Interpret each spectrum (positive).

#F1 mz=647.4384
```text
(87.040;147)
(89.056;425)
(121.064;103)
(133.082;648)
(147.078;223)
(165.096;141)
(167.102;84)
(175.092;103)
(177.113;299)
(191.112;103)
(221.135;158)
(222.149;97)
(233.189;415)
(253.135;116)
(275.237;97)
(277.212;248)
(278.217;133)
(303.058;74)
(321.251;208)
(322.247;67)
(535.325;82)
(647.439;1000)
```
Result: Tentative composition C34H63O11+. This scan alone may not settle the call. Some main peaks are unassigned, so the spectrum may be mixed. RT = 7.7 min

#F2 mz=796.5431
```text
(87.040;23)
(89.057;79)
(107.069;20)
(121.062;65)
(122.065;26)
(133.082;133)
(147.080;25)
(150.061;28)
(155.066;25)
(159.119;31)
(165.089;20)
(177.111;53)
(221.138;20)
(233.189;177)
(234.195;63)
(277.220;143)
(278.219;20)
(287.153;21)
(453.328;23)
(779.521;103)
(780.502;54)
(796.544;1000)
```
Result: The ion is C40H78NO14+. This scan alone may not settle the call. RT = 7.7 min

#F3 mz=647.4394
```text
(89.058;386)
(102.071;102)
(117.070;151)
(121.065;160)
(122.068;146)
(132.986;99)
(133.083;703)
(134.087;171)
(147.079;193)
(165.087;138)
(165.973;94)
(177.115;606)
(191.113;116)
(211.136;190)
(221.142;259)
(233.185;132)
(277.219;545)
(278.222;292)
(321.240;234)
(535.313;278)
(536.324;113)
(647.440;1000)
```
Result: Fragments with one fitting formula: 121.065 C8H9O+, 117.070 C9H9+. No confident formula. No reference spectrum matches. RT = 7.7 min

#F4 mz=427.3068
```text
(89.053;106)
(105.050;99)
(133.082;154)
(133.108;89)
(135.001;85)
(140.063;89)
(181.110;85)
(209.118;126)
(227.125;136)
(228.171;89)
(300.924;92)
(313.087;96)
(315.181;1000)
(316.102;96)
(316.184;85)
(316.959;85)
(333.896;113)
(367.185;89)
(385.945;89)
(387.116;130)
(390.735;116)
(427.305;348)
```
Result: Tentatively CC(C)(C)CC(C)(C)c1ccc(OCCOCCOCCOCCOCCO)cc1 (C24H42O6, [M+H]+). Class: Benzene and substituted derivatives. This scan alone may not settle the call. RT = 7.8 min.
Candidates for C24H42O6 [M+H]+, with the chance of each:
- CC(C)(C)CC(C)(C)c1ccc(OCCOCCOCCOCCOCCO)cc1, p=68%
- not listed, p=32%
Assigned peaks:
- 315.181 C16H27O6+ loss of C8H16
- 427.305 C24H43O6+ precursor

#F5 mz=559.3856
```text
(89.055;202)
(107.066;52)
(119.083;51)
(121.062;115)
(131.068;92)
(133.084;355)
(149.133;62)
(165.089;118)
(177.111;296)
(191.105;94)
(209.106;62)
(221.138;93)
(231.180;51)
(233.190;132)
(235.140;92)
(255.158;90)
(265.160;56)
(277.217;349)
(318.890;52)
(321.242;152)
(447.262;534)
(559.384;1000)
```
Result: Tentative composition C30H55O9+. This scan alone may not settle the call. RT = 7.7 min

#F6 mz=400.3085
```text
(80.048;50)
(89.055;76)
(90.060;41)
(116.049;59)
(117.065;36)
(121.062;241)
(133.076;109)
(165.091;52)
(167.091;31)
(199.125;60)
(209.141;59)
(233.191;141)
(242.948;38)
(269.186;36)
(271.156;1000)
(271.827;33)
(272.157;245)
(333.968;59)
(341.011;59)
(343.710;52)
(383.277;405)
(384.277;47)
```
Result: Tentative composition C22H42NO5+. This scan alone may not settle the call. RT = 7.8 min

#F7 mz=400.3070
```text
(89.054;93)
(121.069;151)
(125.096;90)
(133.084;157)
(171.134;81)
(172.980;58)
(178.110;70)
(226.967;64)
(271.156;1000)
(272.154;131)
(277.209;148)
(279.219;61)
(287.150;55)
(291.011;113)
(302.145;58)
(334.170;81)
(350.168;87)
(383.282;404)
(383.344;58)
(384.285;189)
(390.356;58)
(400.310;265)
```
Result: The ion is C22H42NO5+. This scan alone may not settle the call. RT = 7.8 min

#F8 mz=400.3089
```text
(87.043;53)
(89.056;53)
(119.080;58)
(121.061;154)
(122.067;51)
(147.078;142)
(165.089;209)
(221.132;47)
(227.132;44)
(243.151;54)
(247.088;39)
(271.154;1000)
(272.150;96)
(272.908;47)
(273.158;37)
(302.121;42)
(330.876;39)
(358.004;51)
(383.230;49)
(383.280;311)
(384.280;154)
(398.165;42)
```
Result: Tentative composition C22H42NO5+. RT = 7.8 min.
Assigned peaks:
- 87.043 C4H7O2+
- 271.154 C14H23O5+ loss of C8H19N
- 272.150 C13H22NO5+ loss of C9H20
- 383.280 C22H39O5+ loss of NH3

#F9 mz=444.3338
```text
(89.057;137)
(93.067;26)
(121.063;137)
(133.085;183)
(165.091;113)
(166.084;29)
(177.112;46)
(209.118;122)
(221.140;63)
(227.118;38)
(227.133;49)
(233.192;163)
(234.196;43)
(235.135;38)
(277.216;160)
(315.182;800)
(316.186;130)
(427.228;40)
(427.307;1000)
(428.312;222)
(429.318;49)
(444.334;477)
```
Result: The ion is C24H46NO6+. This scan alone may not settle the call. RT = 7.6 min

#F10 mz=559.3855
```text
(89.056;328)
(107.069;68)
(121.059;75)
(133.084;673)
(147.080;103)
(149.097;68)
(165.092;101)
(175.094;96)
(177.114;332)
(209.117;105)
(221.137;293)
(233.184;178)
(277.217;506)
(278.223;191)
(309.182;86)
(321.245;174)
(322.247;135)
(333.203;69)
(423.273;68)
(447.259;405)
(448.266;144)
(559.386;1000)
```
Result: Fragments with one fitting formula: 107.069 C4H11O3+. No confident formula. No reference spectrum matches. RT = 7.6 min

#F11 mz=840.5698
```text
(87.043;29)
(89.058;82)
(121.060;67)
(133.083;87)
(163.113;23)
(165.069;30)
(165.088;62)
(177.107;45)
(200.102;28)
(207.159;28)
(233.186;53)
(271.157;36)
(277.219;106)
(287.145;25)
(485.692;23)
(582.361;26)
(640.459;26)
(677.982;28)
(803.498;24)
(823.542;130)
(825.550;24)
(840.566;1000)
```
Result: The ion is C42H82NO15+. This scan alone may not settle the call. RT = 7.7 min

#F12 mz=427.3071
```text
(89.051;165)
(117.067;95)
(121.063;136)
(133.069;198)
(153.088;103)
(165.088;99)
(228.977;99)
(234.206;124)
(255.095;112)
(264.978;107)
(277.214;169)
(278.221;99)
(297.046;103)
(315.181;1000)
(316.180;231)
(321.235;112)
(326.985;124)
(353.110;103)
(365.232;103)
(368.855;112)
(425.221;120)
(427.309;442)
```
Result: The ion is C24H43O6+. This scan alone may not settle the call. RT = 7.8 min

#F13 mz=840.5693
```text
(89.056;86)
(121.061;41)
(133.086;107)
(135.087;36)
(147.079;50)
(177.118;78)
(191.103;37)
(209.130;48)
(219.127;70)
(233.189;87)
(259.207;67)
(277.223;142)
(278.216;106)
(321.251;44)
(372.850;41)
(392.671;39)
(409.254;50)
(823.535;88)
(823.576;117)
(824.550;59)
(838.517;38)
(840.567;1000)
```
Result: The ion is C42H82NO15+. This scan alone may not settle the call. RT = 7.8 min

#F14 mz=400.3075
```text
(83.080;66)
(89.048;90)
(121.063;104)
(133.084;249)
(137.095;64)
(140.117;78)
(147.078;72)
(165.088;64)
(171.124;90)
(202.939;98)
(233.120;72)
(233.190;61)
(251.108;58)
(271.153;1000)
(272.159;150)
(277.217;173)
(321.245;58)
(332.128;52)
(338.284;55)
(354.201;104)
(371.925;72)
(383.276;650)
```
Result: Tentative composition C22H42NO5+. RT = 7.8 min.
Assigned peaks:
- 121.063 C8H9O+
- 137.095 C9H13O+
- 271.153 C14H23O5+ loss of C8H19N
- 383.276 C22H39O5+ loss of NH3

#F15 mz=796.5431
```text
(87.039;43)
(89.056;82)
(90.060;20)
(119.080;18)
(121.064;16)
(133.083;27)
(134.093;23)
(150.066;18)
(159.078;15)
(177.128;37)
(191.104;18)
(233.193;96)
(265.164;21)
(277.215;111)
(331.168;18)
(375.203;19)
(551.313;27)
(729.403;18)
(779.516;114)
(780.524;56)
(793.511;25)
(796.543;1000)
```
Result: Tentative composition C40H78NO14+. RT = 7.6 min

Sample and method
Species: Citrus sinensis
Mass spectrometer: maXis 4G
Material: leaf
Extract: ethanol (100%)
Title: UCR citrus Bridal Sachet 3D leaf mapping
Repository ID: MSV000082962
